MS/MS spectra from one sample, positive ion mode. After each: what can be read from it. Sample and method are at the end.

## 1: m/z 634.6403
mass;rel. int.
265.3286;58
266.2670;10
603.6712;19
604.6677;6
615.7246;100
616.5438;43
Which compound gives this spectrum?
Reads as inorganic or metal-containing ion. (p = 0.65). Observed at 25.1 min.

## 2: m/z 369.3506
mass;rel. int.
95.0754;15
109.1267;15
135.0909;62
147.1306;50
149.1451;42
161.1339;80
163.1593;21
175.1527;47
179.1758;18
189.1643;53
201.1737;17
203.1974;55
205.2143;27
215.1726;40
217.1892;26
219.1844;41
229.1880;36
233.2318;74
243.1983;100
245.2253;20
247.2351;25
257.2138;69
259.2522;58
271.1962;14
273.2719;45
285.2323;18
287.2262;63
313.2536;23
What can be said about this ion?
Ion formula probably C27H45+. A better scan would help confirm this. Much of the strong signal is not assigned to this ion. Observed at 25.2 min.

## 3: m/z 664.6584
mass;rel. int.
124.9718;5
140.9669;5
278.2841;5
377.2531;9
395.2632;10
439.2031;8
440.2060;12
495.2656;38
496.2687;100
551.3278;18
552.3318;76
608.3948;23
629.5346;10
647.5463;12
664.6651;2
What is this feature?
Ion formula probably C43H86NO3+. Much of the strong signal is not assigned to this ion. Observed at 25.3 min.

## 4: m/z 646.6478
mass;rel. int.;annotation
264.2640;65;
278.2706;6;
282.2603;6;
292.2777;6;
382.4070;5;
616.6422;17;
628.6163;100;C43H80O2+•
629.3237;5;
What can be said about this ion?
Ion formula probably C43H84NO2+. (p = 0.60). Observed at 25.5 min.

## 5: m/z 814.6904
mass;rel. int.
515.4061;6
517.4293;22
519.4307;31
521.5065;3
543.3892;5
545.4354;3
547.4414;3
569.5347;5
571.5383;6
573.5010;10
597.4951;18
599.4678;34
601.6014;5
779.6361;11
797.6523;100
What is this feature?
Ion formula C51H92NO6+; adduct and structure open. Observed at 25.6 min.

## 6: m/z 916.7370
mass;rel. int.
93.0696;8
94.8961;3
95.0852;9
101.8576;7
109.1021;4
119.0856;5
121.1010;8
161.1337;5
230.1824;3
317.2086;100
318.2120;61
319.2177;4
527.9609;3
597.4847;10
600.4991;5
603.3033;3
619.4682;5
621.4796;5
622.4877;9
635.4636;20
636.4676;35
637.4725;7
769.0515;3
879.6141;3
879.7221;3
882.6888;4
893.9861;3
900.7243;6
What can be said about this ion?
Ion formula probably C59H98NO6+. Observed at 25.6 min.

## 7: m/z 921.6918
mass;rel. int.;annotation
325.2087;3;
593.5969;3;
597.5252;7;C40H69O3+
617.4971;16;
619.5041;100;C40H68NaO3+
620.5057;4;
621.5156;4;
639.5699;8;
641.5126;62;
642.6461;4;
643.5120;98;
644.5087;4;
645.5887;5;
903.8151;3;
Identity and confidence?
Ion formula probably C59H94NaO6+. Observed at 25.7 min.

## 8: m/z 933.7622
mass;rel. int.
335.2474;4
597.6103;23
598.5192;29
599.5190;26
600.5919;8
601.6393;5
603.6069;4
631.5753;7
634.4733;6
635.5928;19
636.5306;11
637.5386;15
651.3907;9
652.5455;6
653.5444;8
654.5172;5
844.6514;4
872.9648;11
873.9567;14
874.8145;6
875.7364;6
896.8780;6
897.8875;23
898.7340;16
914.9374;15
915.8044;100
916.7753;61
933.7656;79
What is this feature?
Ion formula probably C59H101N2O6+. This ion alone may not settle the call. Observed at 25.8 min.

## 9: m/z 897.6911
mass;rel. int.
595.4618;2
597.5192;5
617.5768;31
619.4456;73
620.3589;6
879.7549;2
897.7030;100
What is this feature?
Ion formula C57H94NaO6+; adduct and structure open. A better scan would help confirm this. Observed at 25.8 min.

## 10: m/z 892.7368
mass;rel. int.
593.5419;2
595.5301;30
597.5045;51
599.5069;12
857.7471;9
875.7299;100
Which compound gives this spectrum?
Ion formula probably C57H98NO6+. Observed at 25.9 min.

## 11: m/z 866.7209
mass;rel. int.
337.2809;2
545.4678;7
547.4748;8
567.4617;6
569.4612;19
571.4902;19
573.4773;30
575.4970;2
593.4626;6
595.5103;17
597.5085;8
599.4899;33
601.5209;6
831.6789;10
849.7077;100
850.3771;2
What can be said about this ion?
Ion formula C55H96NO6+; adduct and structure open. Observed at 25.9 min.

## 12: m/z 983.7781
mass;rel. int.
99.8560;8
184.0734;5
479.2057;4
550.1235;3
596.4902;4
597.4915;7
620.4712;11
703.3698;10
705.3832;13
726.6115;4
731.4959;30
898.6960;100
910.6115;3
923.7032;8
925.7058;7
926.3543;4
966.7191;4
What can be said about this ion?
Ion formula probably C63H103N2O6+. This ion alone may not settle the call. Observed at 25.9 min.

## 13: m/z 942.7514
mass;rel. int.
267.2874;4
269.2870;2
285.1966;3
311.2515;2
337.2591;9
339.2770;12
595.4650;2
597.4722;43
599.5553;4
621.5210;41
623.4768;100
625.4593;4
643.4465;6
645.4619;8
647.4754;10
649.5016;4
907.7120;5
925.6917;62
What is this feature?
Ion formula probably C61H100NO6+. A better scan would help confirm this. Observed at 26.0 min.

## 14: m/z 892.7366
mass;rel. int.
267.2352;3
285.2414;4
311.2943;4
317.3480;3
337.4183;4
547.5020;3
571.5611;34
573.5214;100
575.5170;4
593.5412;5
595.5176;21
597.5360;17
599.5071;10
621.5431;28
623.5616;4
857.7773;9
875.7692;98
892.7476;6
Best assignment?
Ion formula probably C57H98NO6+. A better scan would help confirm this. Observed at 26.0 min.

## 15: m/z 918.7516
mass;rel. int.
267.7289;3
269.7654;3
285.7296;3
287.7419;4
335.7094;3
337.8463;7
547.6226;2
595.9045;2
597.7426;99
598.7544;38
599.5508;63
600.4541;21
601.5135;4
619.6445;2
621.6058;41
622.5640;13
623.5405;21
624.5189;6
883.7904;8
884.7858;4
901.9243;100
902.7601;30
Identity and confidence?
Ion formula probably C59H100NO6+. Observed at 26.0 min.

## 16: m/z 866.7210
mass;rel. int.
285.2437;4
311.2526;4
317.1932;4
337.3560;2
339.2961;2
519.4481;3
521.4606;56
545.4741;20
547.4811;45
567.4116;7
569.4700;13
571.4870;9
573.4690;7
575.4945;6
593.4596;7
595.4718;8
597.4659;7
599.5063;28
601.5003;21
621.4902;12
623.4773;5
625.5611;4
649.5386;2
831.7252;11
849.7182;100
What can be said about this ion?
Ion formula C55H96NO6+; adduct and structure open. Observed at 26.1 min.

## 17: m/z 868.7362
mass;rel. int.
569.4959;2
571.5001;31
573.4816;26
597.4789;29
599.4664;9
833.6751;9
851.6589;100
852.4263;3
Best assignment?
Ion formula probably C55H98NO6+. Much of the strong signal is not assigned to this ion. Observed at 26.1 min.

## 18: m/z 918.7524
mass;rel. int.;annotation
267.2053;3;
285.2924;4;
293.2990;2;
311.2708;5;
317.2051;4;
337.2560;6;
339.2782;3;
571.4793;3;
573.4957;93;
575.4706;2;
597.5104;32;
599.4918;90;C38H65NO4+•
601.4815;5;C38H65O5+
619.4948;10;
621.4727;29;C40H63NO4+•
623.4816;17;
625.4968;3;
647.4825;16;
883.6909;9;
901.6954;100;
Which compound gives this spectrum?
Ion formula probably C59H100NO6+. (p = 0.84). Observed at 26.2 min.

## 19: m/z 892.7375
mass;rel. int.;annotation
285.1915;4;
293.1897;3;
311.2257;5;
313.2393;3;
317.2046;3;
547.4377;100;C37H57NO2+•
548.1446;2;
549.4925;2;
571.4617;5;
573.4391;37;C35H59NO5+•
575.4528;3;
595.4473;12;
597.4545;8;
599.5024;3;
619.4341;8;
621.5192;5;
647.4617;15;
857.6871;5;
875.6630;58;
Identity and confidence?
Ion formula probably C57H98NO6+. (p = 0.60). Observed at 26.2 min.

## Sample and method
Organism or sample type: Homo sapiens
Study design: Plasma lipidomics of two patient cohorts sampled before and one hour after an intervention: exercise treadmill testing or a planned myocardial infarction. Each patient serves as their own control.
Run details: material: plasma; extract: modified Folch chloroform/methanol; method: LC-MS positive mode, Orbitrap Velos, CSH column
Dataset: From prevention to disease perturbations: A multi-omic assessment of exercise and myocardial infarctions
